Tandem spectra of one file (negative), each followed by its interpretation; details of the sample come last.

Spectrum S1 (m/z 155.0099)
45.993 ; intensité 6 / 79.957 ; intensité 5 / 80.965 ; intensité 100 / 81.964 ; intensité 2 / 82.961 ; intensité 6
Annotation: Likely inorganic or metal-containing ion. (p = 0.80) The spectrum may be mixed. Retention time: 148 s. CE 30.

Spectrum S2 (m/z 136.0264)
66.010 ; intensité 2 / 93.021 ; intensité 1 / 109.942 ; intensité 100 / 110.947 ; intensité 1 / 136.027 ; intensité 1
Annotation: Ion C4H2N5O-, likely [M-H]- of C4H3N5O; structure open. The spectrum may be mixed. Retention time: 144 s. CE 30.

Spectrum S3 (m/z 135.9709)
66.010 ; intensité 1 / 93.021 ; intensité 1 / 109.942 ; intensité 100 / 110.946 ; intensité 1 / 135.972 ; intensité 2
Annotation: Ion formula probably C2H2NO4S-. This ion alone may not settle the call. The spectrum may be mixed. Retention time: 144 s. CE 30.

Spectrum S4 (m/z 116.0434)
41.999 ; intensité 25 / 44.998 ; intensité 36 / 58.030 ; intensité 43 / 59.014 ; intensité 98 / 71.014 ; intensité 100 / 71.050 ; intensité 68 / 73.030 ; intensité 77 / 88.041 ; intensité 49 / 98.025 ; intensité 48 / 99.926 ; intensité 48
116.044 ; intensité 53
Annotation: Ion C5H7O3-, likely [M-H]- of C5H8O3; structure open. The selected precursor is its M+1 isotope peak. (p = 0.89) The spectrum may be mixed. Retention time: 145 s. CE 30.

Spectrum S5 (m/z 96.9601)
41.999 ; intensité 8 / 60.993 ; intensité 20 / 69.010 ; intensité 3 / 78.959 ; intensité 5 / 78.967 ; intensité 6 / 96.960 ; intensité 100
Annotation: Ion formula probably HO4S-. Possibly formed in the source. The spectrum may be mixed. Retention time: 156 s. CE 30.

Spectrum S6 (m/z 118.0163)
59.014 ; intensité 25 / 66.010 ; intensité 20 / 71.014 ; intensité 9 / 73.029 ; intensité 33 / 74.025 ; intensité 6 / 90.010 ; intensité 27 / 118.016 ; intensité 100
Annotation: Low-mass fragments fit 74.025 C2H4NO2-, 71.014 C3H3O2-, 59.014 C2H3O2-. Possible markers: 74.025 (glycinate). The spectrum may be mixed. Retention time: 155 s. CE 30.

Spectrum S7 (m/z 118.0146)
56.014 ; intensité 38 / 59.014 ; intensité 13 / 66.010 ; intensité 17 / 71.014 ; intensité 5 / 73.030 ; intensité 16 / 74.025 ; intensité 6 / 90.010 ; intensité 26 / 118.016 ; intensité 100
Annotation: Low-mass fragments fit 74.025 C2H4NO2-, 71.014 C3H3O2-, 59.014 C2H3O2-, 56.014 C2H2NO-. Possible markers: 74.025 (glycinate). The spectrum may be mixed. Retention time: 150 s. CE 30.

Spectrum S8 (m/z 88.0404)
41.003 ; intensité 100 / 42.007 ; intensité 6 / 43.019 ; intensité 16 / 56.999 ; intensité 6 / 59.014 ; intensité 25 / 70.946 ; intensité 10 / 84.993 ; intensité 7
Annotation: Low-mass fragments fit 59.014 C2H3O2-, 56.999 C2HO2-, 43.019 C2H3O-, 41.003 C2HO-. The spectrum may be mixed. Retention time: 156 s. CE 30.

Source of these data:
Mass spectrometer: Thermo Orbitrap Exploris 120
Run type: pooled QC
Run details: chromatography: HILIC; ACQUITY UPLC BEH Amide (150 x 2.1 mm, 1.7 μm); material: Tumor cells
Dataset: Comparative Untargeted Metabolomics of TIGAR-Knockout and Control HT29 CL.16E Cells
